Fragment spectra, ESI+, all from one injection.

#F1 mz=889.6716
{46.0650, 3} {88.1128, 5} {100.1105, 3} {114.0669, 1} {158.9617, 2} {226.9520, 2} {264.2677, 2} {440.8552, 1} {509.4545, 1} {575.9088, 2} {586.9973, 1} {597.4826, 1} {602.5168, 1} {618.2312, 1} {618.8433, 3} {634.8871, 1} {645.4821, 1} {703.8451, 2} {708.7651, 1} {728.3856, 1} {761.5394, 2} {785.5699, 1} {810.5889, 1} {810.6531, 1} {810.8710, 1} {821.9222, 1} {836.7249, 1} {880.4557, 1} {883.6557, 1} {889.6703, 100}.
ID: Fragments with one fitting formula: 88.1128 C5H14N+, 46.0650 C2H8N+.

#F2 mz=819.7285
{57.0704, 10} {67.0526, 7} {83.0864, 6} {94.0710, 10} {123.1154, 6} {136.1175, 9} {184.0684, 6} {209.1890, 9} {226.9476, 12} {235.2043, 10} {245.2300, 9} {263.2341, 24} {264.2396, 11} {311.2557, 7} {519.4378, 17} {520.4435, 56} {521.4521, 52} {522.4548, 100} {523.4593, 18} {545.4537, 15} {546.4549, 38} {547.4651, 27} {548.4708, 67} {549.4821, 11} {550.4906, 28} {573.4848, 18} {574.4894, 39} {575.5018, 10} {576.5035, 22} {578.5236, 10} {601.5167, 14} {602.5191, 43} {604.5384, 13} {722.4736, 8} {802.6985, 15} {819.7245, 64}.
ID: Mass differences fit NH3 to 802.6985. Fragments with one fitting formula: 83.0864 C6H11+, 57.0704 C4H9+.

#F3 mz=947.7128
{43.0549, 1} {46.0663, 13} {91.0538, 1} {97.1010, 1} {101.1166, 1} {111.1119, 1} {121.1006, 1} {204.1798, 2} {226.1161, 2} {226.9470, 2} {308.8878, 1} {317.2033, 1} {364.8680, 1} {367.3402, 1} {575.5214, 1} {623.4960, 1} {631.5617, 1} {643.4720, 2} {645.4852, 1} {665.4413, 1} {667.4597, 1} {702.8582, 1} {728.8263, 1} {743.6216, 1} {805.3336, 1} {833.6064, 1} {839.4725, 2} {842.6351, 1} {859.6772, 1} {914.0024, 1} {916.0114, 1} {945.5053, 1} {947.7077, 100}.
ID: Fragments with one fitting formula: 121.1006 C9H13+, 97.1010 C7H13+, 91.0538 C7H7+, 46.0663 C2H8N+, 43.0549 C3H7+.

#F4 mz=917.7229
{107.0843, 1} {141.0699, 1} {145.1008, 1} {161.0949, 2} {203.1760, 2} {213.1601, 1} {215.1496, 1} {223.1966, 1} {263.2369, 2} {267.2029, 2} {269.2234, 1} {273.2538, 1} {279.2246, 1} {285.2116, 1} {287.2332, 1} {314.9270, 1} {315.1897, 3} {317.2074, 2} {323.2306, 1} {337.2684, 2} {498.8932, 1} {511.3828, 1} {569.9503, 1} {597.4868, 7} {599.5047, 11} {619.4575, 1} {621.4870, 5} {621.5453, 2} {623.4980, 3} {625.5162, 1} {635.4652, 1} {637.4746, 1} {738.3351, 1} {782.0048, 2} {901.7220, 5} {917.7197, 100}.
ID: Fragments with one fitting formula: 145.1008 C11H13+, 141.0699 C11H9+.

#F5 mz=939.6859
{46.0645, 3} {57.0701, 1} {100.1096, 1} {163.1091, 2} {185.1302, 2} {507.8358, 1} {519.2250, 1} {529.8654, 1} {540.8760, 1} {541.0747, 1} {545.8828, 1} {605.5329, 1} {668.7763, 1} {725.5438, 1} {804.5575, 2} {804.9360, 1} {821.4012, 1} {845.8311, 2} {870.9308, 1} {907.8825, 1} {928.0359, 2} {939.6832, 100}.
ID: Fragments with one fitting formula: 57.0701 C4H9+, 46.0645 C2H8N+.

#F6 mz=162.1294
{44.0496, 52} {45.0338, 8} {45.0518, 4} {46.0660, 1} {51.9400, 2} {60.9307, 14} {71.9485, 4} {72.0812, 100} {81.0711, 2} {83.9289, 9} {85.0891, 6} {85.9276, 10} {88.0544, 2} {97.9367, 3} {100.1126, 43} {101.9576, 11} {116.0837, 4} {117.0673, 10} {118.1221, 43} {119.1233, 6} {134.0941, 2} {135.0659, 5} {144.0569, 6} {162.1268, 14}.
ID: Fragments with one fitting formula: 44.0496 C2H6N+.

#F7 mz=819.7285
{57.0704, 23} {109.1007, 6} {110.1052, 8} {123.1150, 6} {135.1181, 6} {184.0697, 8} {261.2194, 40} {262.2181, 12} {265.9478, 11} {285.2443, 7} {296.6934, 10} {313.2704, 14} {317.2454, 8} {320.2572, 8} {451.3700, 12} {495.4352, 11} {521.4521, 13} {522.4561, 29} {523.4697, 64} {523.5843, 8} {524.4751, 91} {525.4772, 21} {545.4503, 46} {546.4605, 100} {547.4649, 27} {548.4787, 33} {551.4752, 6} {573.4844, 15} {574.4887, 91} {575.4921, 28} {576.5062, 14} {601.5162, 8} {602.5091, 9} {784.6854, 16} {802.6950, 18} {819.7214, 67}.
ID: Fragments with one fitting formula: 109.1007 C8H13+, 57.0704 C4H9+.

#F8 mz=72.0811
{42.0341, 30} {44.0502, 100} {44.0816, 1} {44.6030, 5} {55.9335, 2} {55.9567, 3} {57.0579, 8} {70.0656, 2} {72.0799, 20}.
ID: Best ion formula, uncertain: C4H10N+.
Assigned peaks: 42.0341 = C2H4N+ (C2H6 lost) | 44.0502 = C2H6N+ (C2H4 lost) | 72.0799 = C4H10N+ (precursor)

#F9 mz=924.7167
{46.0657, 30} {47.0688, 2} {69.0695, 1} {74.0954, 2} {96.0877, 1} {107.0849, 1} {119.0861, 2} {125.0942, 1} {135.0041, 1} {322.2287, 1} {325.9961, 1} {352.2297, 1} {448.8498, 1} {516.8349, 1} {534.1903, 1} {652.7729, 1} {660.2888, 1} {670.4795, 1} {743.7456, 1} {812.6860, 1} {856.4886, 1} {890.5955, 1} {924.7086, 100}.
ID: Fragments with one fitting formula: 119.0861 C9H11+, 74.0954 C4H12N+, 46.0657 C2H8N+.

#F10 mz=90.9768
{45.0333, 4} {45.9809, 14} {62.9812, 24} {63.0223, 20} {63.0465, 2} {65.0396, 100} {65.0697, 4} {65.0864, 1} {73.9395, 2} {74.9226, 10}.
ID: Mass differences fit CO to 62.9812.

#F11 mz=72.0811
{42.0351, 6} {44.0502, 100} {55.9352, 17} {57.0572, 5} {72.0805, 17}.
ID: Best ion formula, uncertain: C4H10N+.
Assigned peaks: 44.0502 = C2H6N+ (C2H4 lost) | 72.0805 = C4H10N+ (precursor)

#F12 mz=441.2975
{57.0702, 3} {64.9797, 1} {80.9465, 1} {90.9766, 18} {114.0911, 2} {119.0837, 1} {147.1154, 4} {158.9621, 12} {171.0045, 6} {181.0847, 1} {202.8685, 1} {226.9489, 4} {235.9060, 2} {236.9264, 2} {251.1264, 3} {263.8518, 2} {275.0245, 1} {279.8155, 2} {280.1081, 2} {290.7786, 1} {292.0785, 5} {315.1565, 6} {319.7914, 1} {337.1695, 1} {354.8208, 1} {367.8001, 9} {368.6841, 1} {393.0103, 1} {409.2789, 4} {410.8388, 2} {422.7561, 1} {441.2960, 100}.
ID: Best ion formula, uncertain: C26H42NaO4+. The call may need more than this one scan.

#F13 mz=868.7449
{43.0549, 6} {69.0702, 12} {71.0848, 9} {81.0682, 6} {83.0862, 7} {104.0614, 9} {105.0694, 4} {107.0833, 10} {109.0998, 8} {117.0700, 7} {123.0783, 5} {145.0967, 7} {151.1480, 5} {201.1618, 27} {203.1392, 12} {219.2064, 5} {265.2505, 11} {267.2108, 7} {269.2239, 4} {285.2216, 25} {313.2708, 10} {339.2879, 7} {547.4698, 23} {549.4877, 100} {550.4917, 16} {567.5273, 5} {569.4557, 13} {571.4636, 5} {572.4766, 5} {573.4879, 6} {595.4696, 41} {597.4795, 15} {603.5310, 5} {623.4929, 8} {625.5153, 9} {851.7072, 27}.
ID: Ion C55H98NO6+, likely [M+NH4]+ of C55H94O6; structure open. Likely class: Glycerolipids.
Assigned peaks: 43.0549 = C3H7+ | 69.0702 = C5H9+ | 71.0848 = C5H11+ | 83.0862 = C6H11+ | 105.0694 = C8H9+ | 109.0998 = C8H13+ | 117.0700 = C9H9+ | 151.1480 = C11H19+ | 201.1618 = C15H21+ | 265.2505 = C18H33O+ | 267.2108 = C20H27+ | 269.2239 = C20H29+ | 285.2216 = C20H29O+ | 313.2708 = C19H37O3+ | 339.2879 = C21H39O3+ | 547.4698 = C35H63O4+ | 549.4877 = C35H65O4+ | 569.4557 = C37H61O4+ | 573.4879 = C37H65O4+ | 595.4696 = C39H63O4+ | 603.5310 = C39H71O4+ | 625.5153 = C41H69O4+ | 851.7072 = C55H95O6+ (NH3 lost)

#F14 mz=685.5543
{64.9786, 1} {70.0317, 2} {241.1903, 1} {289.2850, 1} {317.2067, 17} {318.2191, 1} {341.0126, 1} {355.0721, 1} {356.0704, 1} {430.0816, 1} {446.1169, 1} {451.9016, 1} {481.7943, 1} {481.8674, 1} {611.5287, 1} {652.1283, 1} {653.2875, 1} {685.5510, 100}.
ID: Ion C45H74NaO3+, likely [M+Na]+ of C45H74O3; structure open. A better scan would help confirm this.
Assigned peaks: 317.2067 = C18H30NaO3+ | 685.5510 = C45H74NaO3+ (precursor)

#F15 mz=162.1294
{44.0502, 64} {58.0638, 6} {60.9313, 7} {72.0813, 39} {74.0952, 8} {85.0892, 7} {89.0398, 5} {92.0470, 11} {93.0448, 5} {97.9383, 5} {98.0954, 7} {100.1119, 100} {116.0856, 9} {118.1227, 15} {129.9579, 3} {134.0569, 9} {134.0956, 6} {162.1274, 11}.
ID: Fragments with one fitting formula: 100.1119 C6H14N+, 74.0952 C4H12N+, 58.0638 C3H8N+, 44.0502 C2H6N+.

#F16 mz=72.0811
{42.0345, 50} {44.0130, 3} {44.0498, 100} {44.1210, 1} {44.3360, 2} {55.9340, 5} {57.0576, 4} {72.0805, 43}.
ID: Best ion formula, uncertain: C4H10N+.
Assigned peaks: 42.0345 = C2H4N+ (C2H6 lost) | 44.0498 = C2H6N+ (C2H4 lost) | 72.0805 = C4H10N+ (precursor)

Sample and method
Species: Homo sapiens
MS platform: 6545 Q-TOF LC/MS
Title: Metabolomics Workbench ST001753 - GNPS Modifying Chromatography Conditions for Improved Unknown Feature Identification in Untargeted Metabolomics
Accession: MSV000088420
